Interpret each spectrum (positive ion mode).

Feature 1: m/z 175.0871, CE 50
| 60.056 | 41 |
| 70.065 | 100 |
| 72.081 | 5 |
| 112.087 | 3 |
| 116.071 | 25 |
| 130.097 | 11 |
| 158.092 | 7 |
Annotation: No formula scored well. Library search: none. The spectrum may be mixed. Retention 785 s.

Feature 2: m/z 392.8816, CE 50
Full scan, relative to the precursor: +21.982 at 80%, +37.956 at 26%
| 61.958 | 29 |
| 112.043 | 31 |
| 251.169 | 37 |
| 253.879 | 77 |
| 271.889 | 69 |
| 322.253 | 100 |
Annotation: Likely inorganic or metal-containing ion. A better scan would help confirm this. Retention 789 s.

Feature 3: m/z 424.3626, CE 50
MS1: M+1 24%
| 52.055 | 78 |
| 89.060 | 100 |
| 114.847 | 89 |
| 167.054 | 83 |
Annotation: [M+NH4]+ of C22H46O6; a weak lead is Laureth-5, CCCCCCCCCCCCOCCOCCOCCOCCOCCO or something close to it. Retention 774 s.
Peaks:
  m/z 167.054 C5H11O6+

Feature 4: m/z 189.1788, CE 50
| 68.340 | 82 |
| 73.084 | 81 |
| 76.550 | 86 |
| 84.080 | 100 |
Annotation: The ion is C9H22N3O+. What was isolated is the M+1 isotope of that ion. The spectrum may be mixed. Retention 764 s.

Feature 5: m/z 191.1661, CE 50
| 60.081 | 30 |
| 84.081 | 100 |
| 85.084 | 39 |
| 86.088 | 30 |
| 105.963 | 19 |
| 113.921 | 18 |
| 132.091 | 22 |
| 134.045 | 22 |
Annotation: Best ion formula, uncertain: C9H21N2O2+. What was isolated is the M+2 isotope of that ion. The spectrum may be mixed. Retention 731 s.

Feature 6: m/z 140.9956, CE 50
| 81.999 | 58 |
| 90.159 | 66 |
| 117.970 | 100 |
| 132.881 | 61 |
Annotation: Likely inorganic or metal-containing ion. A better scan would help confirm this. The spectrum may be mixed. Retention 751 s.

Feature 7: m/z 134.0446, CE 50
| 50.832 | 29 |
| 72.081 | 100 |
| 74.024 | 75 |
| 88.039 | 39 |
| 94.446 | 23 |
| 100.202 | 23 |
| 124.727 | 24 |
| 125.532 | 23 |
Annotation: Likely Aspartic acid, NC(CC(=O)O)C(=O)O (C4H7NO4, [M+H]+). Some main peaks are unassigned, so the spectrum may be mixed. Retention 729 s.

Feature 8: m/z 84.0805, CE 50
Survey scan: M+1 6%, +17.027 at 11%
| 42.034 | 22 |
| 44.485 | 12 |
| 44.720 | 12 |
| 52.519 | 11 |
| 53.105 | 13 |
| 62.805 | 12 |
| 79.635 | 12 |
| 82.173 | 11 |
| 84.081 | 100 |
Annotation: The ion is C5H10N+. A better scan would help confirm this. Retention 812 s.

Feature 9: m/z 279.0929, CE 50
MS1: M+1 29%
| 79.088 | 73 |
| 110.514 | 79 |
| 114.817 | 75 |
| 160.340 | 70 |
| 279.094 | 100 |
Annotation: Best ion formula, uncertain: C18H16OP+. A better scan would help confirm this. Some main peaks are unassigned, so the spectrum may be mixed. Retention 772 s.

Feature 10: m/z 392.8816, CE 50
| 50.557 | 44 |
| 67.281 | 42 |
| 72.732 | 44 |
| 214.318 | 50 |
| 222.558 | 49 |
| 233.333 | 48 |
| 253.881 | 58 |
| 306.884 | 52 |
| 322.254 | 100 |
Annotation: Likely inorganic or metal-containing ion. A better scan would help confirm this. The spectrum may be mixed. Retention 800 s.

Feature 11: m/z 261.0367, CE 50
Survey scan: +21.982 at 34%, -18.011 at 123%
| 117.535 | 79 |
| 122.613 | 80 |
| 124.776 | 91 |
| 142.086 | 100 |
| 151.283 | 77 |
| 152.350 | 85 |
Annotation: Best ion formula, uncertain: C6H14O9P+. This ion alone may not settle the call. Some main peaks are unassigned, so the spectrum may be mixed. Retention 820 s.

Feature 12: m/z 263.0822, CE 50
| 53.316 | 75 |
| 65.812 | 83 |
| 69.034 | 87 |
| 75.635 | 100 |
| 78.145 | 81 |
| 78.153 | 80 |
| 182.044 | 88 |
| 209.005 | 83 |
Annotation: Best ion formula, uncertain: C8H20KN2O3S+. This ion alone may not settle the call. Some main peaks are unassigned, so the spectrum may be mixed. The spectrum may be mixed. Retention 742 s.

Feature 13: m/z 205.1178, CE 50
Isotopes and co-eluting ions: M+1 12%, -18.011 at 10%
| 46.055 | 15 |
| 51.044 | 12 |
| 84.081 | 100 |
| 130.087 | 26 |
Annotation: Ion C8H17N2O4+, likely [M+H]+ of C8H16N2O4; structure open. Likely class: Carboxylic acids and derivatives. Retention 809 s.
Peaks:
  m/z 84.081 C5H10N+ (C3H7NO4 lost)
  m/z 130.087 C6H12NO2+ (C2H5NO2 lost)
Possible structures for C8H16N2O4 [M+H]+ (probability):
  CML - carboxymethyl lysine, NC(CCCCNCC(=O)O)C(=O)O 30%
  other 70%

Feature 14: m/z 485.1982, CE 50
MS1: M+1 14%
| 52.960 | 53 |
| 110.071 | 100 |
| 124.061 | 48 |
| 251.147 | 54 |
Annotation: The ion is C19H29N6O9+. Likely class: Polypeptides. A better scan would help confirm this. Retention 804 s.
Peaks:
  m/z 110.071 C5H8N3+
  m/z 251.147 C7H19N6O4+

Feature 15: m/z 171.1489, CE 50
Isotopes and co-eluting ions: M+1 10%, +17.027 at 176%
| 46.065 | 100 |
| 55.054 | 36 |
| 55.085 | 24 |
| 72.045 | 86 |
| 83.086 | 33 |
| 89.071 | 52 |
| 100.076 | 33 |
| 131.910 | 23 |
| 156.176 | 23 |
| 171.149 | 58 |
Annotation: Likely 3-Cyclohexyl-1,1-dimethylurea, CN(C)C(=O)NC1CCCCC1 (C9H18N2O, [M+H]+). Likely class: Organic carbonic acids and derivatives. Retention 763 s.
Peaks:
  m/z 46.065 C2H8N+ (C7H11NO lost)
  m/z 55.054 C4H7+ (C5H12N2O lost)
  m/z 72.045 C3H6NO+ (C6H13N lost)
  m/z 83.086 C6H11+ (C3H8N2O lost)
  m/z 89.071 C3H9N2O+ (C6H10 lost)
  m/z 100.076 C5H10NO+ (C4H9N lost)
  m/z 171.149 C9H19N2O+ (precursor)
Possible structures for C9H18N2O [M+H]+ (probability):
  3-Cyclohexyl-1,1-dimethylurea, CN(C)C(=O)NC1CCCCC1 90%
  other 10%

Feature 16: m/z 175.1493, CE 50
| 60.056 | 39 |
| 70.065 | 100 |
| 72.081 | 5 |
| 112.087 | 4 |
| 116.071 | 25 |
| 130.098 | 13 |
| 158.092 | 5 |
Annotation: No formula scored well. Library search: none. The spectrum may be mixed. Retention 785 s.

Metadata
Mass spectrometer: Thermo Orbitrap Exploris 240
Run type: pooled QC
This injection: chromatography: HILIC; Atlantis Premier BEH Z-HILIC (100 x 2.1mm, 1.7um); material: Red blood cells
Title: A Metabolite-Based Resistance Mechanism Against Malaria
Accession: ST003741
